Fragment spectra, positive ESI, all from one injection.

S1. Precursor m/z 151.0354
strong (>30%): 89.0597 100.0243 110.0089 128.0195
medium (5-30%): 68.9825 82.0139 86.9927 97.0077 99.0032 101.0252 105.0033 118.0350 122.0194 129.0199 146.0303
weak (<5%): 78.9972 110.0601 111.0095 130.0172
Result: Reads as magnesium adduct ion (MgC5H7N2O2+). Elutes at 1.0 min.

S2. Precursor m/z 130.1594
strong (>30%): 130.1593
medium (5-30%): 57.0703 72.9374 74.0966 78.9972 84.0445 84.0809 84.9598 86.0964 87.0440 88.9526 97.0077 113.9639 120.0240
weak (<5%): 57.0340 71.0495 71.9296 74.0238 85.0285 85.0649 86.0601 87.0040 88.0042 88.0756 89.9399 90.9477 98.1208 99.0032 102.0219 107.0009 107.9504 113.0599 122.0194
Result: Best ion formula, uncertain: C8H20N+. Elutes at 1.0 min.

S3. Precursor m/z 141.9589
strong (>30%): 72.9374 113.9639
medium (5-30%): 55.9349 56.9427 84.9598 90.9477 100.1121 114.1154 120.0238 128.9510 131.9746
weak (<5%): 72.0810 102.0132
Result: Reads as inorganic or metal-containing ion. Elutes at 1.0 min.

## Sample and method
MS platform: Q Exactive
Study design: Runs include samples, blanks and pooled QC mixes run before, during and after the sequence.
Title: Laboratory UC Berkeley Metabolomics
